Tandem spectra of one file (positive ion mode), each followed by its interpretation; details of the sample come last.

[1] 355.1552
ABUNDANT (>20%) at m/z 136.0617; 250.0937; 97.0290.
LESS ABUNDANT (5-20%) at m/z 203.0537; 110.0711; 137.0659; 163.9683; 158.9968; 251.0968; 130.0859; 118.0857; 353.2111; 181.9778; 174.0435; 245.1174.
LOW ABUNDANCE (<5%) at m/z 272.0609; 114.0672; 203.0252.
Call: Ion formula C14H23N6O3S+; adduct and structure open. (p = 1.00). Elutes at 0.2 min.
Structure candidates for C14H23N6O3S [M]+, most likely first: S-Adenosylmethioninamine, C[S+](CCCN)CC1OC(n2cnc3c(N)ncnc32)C(O)C1O 0.30; other 0.70
Peaks: 250.0937 = C10H12N5O3+; 203.0252 = C5H7N4O3S+; 136.0617 = C5H6N5+; 130.0859 = C6H12NO2+; 114.0672 = C4H8N3O+; 110.0711 = C5H8N3+; 97.0290 = C5H5O2+

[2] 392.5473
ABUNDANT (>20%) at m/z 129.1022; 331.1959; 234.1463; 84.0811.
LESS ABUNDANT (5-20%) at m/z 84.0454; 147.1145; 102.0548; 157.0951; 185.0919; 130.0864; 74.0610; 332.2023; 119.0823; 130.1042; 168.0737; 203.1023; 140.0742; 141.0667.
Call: Small ions: 102.0548 C4H8NO2+, 84.0811 C5H10N+, 84.0454 C4H6NO+, 74.0610 C3H8NO+. Possible markers: 84.0811 (lysine or pipecolate immonium), 84.0454 (glutamate or glutamine fragment). Formula: undetermined. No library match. Elutes at 0.5 min.

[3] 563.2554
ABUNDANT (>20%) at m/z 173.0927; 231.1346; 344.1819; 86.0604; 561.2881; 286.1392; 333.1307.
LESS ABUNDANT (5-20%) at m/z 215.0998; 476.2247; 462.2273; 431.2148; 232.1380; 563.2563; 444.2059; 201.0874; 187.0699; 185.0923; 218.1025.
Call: Ion formula probably C23H39N4O12+. (p = 0.62). Elutes at 0.5 min.
Peaks: 563.2563 = precursor; 476.2247 = C20H34N3O10+ (loss of C3H5NO2); 444.2059 = C17H34NO12+; 431.2148 = C18H31N4O8+; 344.1819 = C15H26N3O6+; 333.1307 = C13H21N2O8+; 286.1392 = C12H20N3O5+; 231.1346 = C10H19N2O4+; 218.1025 = C9H16NO5+; 215.0998 = C4H15N4O6+; 201.0874 = C8H13N2O4+; 185.0923 = C8H13N2O3+; 173.0927 = C7H13N2O3+; 86.0604 = C4H8NO+

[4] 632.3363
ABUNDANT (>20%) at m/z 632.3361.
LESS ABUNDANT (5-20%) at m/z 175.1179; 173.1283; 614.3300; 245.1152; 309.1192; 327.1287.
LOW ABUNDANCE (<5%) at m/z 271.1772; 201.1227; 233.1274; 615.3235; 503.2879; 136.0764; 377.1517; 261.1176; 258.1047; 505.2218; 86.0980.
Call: Losses from the precursor: H2O to 614.3300. Small ions: 86.0980 C5H12N+. Possible markers: 86.0980 (leucine or isoleucine immonium). Formula: undetermined. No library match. Elutes at 0.5 min.

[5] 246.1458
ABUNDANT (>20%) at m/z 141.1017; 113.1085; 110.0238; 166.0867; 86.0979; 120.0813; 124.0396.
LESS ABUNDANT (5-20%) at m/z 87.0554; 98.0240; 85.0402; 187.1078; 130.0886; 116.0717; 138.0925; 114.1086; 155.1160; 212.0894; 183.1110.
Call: Tentatively Asn-Leu, CC(C)CC(NC(=O)C(N)CC(N)=O)C(=O)O or a related isomer (C10H19N3O4, [M+H]+). Class: Carboxylic acids and derivatives. (p = 0.65). Elutes at 0.6 min.
Structure candidates for C10H19N3O4 [M+H]+, most likely first: Asn-Leu, CC(C)CC(NC(=O)C(N)CC(N)=O)C(=O)O 0.65; Asparaginyl-Isoleucine, CCC(C)C(NC(=O)C(N)CC(N)=O)C(=O)O 0.04; other 0.31
Peaks: 187.1078 = C8H15N2O3+ (loss of C2H5NO); 166.0867 = C9H12NO2+ (loss of CH8N2O2); 141.1017 = C7H13N2O+; 138.0925 = C8H12NO+; 124.0396 = C6H6NO2+; 120.0813 = C8H10N+; 116.0717 = C5H10NO2+; 113.1085 = C6H13N2+; 110.0238 = C5H4NO2+; 98.0240 = C4H4NO2+; 87.0554 = C3H7N2O+; 86.0979 = C5H12N+; 85.0402 = C3H5N2O+

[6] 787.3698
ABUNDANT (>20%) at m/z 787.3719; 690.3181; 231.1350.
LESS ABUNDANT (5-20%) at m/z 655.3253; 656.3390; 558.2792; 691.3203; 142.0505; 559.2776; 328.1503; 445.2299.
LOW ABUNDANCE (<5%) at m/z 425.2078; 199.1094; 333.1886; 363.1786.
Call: Losses from the precursor: C5H8O4 to 655.3253. Small ions: 142.0505 C6H8NO3+. Formula: undetermined. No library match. Elutes at 0.8 min.

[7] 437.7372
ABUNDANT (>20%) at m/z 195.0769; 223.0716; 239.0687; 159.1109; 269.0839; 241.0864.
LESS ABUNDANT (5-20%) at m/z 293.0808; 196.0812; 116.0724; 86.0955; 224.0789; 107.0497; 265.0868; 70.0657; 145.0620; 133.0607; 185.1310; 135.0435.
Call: Small ions: 86.0955 C5H12N+, 70.0657 C4H8N+. Possible markers: 86.0955 (leucine or isoleucine immonium). Formula: undetermined. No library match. Elutes at 2.3 min.

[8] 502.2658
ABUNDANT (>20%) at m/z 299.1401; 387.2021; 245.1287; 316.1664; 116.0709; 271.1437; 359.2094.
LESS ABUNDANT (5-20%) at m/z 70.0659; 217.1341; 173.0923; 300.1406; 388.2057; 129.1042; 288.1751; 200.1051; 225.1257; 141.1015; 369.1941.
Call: Ion formula probably C25H36N5O6+. (p = 0.65). Elutes at 2.6 min.
Peaks: 387.2021 = C20H27N4O4+; 369.1941 = C20H25N4O3+; 359.2094 = C19H27N4O3+; 316.1664 = C17H22N3O3+; 299.1401 = C17H19N2O3+; 288.1751 = C21H22N+; 245.1287 = C14H17N2O2+; 225.1257 = C11H17N2O3+; 217.1341 = C13H17N2O+; 173.0923 = C7H13N2O3+; 116.0709 = C5H10NO2+; 70.0659 = C4H8N+

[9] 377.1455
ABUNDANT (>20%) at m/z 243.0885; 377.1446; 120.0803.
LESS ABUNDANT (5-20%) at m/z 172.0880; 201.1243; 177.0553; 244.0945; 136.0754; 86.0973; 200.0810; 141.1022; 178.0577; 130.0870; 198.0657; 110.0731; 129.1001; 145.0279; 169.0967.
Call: [M+H]+ of C17H20N4O6, probably Riboflavin, Cc1cc2nc3c(=O)[nH]c(=O)nc-3n(CC(O)C(O)C(O)CO)c2cc1C. Class: Pteridines and derivatives. (p = 0.72). Elutes at 2.9 min.
Structure candidates for C17H20N4O6 [M+H]+, most likely first: Riboflavin, Cc1cc2nc3c(=O)[nH]c(=O)nc-3n(CC(O)C(O)C(O)CO)c2cc1C 0.72; Cc1cc2nc(-c3nnco3)c(=O)n(CC(O)C(O)C(O)CO)c2cc1C 0.09; Cc1cccc2c1nc1c(=O)n(C)c(=O)nc-1n2CC(O)C(O)C(O)CO 0.05; Cc1cc2nc3[nH]c(=O)n(CC(O)C(O)C(O)CO)c(=O)c3nc2cc1C 0.04; other 0.10
Peaks: 377.1446 = precursor; 201.1243 = C9H17N2O3+; 200.0810 = C11H10N3O+; 198.0657 = C11H8N3O+; 177.0553 = C10H9O3+; 172.0880 = C10H10N3+; 169.0967 = C8H13N2O2+; 141.1022 = C7H13N2O+; 136.0754 = C8H10NO+; 130.0870 = C6H12NO2+; 120.0803 = C8H10N+; 86.0973 = C5H12N+

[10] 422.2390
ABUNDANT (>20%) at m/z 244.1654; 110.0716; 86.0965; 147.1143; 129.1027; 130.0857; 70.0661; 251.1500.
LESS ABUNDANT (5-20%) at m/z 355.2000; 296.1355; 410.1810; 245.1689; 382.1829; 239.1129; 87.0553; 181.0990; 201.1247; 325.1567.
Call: Small ions: 87.0553 C3H7N2O+, 86.0965 C5H12N+, 70.0661 C4H8N+. Possible markers: 86.0965 (leucine or isoleucine immonium), 70.0661 (proline immonium). Formula: undetermined. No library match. Elutes at 2.9 min.

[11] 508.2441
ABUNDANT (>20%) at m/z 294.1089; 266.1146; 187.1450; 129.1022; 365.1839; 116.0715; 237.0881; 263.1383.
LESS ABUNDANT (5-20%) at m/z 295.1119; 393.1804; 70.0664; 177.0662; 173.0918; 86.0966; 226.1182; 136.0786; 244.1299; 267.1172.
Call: Small ions: 116.0715 C5H10NO2+, 86.0966 C5H12N+, 70.0664 C4H8N+. Possible markers: 70.0664 (proline immonium). Formula: undetermined. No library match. Elutes at 2.9 min.

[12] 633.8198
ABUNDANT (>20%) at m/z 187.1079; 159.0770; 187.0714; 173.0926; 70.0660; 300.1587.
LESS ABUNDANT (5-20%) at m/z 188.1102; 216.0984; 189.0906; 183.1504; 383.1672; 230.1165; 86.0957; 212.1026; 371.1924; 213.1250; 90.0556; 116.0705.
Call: Small ions: 116.0705 C5H10NO2+, 90.0556 C3H8NO2+, 86.0957 C5H12N+, 70.0660 C4H8N+. Possible markers: 70.0660 (proline immonium). Formula: undetermined. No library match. Elutes at 3.0 min.

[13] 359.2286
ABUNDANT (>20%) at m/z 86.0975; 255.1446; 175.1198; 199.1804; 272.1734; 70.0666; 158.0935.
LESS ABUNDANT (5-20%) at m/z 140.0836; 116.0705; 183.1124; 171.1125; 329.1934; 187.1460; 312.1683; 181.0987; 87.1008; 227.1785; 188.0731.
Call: Small ions: 116.0705 C5H10NO2+, 86.0975 C5H12N+, 70.0666 C4H8N+. Possible markers: 86.0975 (leucine or isoleucine immonium), 70.0666 (proline immonium). Formula: undetermined. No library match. Elutes at 3.0 min.

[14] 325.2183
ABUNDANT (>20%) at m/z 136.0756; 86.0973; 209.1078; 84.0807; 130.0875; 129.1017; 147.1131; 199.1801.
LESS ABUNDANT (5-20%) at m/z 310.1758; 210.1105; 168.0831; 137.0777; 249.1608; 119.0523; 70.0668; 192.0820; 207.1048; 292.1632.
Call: Small ions: 86.0973 C5H12N+, 84.0807 C5H10N+. Possible markers: 86.0973 (leucine or isoleucine immonium), 84.0807 (lysine or pipecolate immonium). Formula: undetermined. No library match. Elutes at 3.1 min.

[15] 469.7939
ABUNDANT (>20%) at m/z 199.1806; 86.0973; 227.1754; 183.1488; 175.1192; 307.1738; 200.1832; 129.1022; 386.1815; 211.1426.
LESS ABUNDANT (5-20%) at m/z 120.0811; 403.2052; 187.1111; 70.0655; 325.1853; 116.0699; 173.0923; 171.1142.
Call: Small ions: 120.0811 C8H10N+, 116.0699 C5H10NO2+, 86.0973 C5H12N+, 70.0655 C4H8N+. Possible markers: 120.0811 (phenylalanine immonium), 86.0973 (leucine or isoleucine immonium). Formula: undetermined. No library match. Elutes at 3.2 min.

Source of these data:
Source: Acinonyx jubatus
MS platform: maXis
Method: C18 UHPLC, maXis Q-TOF, positive mode
Extract: 50% methanol
Material: feces
Treatment: beef-only diet
Project: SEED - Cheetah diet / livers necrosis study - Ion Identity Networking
